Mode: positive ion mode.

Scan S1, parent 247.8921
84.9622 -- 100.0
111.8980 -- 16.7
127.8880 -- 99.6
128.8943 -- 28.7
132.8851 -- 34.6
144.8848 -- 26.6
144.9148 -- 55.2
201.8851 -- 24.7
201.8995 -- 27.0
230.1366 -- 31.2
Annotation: Reads as inorganic or metal-containing ion. Observed at 40.2 min.

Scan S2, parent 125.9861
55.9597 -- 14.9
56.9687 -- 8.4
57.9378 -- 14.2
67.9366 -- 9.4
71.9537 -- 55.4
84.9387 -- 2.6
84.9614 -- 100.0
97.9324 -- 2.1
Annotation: Reads as inorganic or metal-containing ion. Observed at 40.2 min.

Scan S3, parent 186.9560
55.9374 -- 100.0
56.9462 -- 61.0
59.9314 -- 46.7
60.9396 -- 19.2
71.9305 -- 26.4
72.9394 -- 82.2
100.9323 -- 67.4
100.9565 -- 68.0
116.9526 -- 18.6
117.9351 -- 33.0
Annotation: Reads as inorganic or metal-containing ion. Observed at 40.2 min.

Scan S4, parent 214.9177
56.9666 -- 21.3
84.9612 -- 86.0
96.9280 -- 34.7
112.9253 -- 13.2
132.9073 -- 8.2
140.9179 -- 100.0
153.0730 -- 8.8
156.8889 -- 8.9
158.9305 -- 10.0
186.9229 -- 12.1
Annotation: Reads as inorganic or metal-containing ion. Observed at 40.2 min.

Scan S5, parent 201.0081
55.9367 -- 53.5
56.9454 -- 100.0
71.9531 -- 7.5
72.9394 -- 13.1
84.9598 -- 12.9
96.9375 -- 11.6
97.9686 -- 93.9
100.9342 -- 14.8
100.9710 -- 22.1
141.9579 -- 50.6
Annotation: Reads as inorganic or metal-containing ion. Observed at 40.2 min.

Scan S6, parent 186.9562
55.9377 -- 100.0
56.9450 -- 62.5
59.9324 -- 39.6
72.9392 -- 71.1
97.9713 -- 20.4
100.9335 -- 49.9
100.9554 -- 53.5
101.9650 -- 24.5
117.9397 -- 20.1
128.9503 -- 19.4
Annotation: Reads as inorganic or metal-containing ion. Observed at 40.2 min.

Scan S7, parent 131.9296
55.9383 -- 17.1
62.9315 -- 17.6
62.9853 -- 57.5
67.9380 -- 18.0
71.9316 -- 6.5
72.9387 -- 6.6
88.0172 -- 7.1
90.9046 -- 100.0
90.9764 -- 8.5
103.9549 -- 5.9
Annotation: Reads as inorganic or metal-containing ion. Observed at 40.2 min.

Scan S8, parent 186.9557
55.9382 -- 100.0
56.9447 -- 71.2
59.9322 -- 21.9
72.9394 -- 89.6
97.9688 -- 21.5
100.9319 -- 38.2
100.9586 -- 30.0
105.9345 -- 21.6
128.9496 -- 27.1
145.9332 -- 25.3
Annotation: Reads as inorganic or metal-containing ion. Observed at 40.2 min.

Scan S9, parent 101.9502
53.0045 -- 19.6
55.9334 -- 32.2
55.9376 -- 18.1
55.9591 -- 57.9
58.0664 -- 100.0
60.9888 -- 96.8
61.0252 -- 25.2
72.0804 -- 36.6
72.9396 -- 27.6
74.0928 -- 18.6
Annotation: Reads as inorganic or metal-containing ion. Observed at 40.2 min.

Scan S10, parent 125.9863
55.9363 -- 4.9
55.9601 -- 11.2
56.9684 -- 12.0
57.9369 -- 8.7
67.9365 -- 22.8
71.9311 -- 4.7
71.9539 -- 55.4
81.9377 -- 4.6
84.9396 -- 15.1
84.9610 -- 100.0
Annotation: Reads as inorganic or metal-containing ion. Observed at 40.2 min.

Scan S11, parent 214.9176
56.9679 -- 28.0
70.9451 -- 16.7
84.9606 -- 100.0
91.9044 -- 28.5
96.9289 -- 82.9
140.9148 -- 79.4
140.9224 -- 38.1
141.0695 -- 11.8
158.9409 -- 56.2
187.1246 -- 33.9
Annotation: Reads as inorganic or metal-containing ion. This scan alone may not settle the call. Observed at 40.2 min.

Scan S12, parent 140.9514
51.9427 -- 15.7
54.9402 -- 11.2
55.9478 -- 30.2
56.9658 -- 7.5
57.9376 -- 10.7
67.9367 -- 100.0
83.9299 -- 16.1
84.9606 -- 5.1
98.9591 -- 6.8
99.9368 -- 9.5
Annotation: Reads as inorganic or metal-containing ion. Observed at 40.2 min.

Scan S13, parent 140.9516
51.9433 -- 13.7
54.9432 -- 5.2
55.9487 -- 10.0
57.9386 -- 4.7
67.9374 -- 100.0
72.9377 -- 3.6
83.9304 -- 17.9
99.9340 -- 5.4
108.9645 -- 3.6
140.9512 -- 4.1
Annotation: Reads as inorganic or metal-containing ion. Observed at 40.2 min.

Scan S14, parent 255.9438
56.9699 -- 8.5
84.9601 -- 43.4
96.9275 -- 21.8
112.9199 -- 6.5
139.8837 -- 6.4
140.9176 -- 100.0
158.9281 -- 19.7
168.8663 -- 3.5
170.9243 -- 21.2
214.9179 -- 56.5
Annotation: Reads as inorganic or metal-containing ion. Observed at 40.2 min.

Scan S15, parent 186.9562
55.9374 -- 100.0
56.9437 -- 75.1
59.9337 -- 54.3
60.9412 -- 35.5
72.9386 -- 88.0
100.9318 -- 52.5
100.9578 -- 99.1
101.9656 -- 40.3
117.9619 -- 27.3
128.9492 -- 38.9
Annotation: Reads as inorganic or metal-containing ion. Observed at 40.2 min.

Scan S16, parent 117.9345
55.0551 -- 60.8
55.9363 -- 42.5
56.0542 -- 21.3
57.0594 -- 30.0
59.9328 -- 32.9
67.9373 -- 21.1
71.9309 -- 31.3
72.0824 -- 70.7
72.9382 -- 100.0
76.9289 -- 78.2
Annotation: Reads as inorganic or metal-containing ion. This scan alone may not settle the call. Observed at 40.2 min.

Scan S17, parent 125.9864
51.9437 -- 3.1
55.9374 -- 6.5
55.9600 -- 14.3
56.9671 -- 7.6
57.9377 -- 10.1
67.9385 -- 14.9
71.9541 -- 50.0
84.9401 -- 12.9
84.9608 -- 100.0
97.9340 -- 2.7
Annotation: Reads as inorganic or metal-containing ion. Observed at 40.2 min.

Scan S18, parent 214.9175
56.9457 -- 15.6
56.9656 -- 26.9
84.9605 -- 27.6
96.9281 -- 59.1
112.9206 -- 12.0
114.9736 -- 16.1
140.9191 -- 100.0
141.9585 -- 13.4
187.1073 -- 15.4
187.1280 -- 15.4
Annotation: Reads as inorganic or metal-containing ion. Observed at 40.2 min.

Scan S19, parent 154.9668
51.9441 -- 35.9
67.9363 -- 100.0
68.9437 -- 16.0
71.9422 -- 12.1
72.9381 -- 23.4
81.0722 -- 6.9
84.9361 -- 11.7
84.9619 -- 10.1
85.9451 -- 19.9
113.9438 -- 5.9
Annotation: Reads as inorganic or metal-containing ion. Observed at 40.2 min.

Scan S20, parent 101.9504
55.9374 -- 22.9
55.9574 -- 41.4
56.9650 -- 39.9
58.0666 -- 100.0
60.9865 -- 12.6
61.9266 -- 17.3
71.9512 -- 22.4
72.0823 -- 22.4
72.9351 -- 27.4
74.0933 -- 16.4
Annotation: Reads as inorganic or metal-containing ion. Observed at 40.2 min.

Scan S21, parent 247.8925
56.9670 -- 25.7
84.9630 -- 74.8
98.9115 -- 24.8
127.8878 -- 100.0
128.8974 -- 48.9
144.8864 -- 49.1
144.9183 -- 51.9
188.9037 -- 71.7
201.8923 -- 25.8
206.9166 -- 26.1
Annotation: Reads as inorganic or metal-containing ion. Observed at 40.2 min.

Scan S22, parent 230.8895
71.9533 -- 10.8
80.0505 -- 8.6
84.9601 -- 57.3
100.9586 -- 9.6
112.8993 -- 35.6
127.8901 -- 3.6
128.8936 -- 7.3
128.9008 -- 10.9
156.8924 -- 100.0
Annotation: Reads as inorganic or metal-containing ion. Observed at 40.2 min.

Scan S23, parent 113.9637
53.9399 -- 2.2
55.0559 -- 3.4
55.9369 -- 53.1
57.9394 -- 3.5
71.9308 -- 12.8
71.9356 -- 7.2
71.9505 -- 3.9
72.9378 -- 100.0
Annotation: Reads as inorganic or metal-containing ion. Observed at 40.2 min.

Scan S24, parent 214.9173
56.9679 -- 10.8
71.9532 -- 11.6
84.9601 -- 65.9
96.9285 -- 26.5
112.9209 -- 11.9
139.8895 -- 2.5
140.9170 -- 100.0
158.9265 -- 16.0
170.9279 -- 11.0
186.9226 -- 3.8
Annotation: Reads as inorganic or metal-containing ion. Observed at 40.2 min.

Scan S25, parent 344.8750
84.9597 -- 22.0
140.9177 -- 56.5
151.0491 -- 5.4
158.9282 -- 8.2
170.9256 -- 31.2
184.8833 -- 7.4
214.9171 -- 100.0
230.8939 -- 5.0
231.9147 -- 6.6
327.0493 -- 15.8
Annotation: Reads as inorganic or metal-containing ion. Observed at 40.1 min.

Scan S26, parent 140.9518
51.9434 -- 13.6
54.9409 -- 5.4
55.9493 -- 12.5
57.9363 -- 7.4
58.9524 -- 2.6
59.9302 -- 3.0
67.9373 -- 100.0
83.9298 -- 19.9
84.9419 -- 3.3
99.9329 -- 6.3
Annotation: Reads as inorganic or metal-containing ion. Observed at 40.2 min.

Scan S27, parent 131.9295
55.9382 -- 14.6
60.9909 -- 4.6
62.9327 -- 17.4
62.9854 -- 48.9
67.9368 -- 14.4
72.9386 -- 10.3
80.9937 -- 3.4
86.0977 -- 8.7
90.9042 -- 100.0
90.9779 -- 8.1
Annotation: Reads as inorganic or metal-containing ion. Observed at 40.2 min.

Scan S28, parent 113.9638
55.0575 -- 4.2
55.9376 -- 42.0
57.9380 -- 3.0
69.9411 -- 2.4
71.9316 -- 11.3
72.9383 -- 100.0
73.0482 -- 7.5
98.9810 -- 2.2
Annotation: Reads as inorganic or metal-containing ion. Observed at 40.2 min.

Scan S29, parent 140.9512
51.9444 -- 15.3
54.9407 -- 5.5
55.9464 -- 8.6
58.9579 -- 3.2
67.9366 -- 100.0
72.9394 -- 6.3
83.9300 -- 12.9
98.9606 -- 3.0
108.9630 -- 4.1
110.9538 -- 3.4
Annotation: Reads as inorganic or metal-containing ion. Observed at 40.2 min.

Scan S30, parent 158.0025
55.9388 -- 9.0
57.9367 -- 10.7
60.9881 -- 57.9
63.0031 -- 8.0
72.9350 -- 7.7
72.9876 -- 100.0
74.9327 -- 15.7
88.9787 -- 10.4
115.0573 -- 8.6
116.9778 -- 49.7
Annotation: Reads as inorganic or metal-containing ion. Observed at 40.2 min.

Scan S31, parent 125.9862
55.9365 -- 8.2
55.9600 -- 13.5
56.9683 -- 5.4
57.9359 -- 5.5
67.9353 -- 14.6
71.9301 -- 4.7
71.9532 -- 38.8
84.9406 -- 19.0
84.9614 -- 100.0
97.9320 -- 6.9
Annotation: Reads as inorganic or metal-containing ion. Observed at 40.2 min.

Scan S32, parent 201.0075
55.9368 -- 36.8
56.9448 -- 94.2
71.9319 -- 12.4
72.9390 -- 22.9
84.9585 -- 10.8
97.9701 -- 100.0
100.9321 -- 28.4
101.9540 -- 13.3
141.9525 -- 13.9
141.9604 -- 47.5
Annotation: Reads as inorganic or metal-containing ion. Observed at 40.2 min.

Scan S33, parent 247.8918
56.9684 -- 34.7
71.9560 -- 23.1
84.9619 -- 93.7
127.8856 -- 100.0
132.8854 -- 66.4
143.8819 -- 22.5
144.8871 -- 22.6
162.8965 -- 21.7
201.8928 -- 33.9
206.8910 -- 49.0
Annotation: Reads as inorganic or metal-containing ion. Observed at 40.2 min.

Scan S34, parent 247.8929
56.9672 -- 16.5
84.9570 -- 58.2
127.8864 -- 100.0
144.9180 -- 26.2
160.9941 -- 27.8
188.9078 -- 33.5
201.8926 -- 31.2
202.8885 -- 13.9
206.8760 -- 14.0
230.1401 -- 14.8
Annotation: Reads as inorganic or metal-containing ion. This scan alone may not settle the call. Observed at 40.2 min.

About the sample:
Source given for the study: vinegar
Acquired on: Agilent 5977B,  TripleTOF5600
Sample: material: commercial vinegar
Study: Comprehensive Metabolomic Comparison of Five Cereal Vinegars Using Non-Targeted and Chemical Isotope Labeling LC-MS Analysis
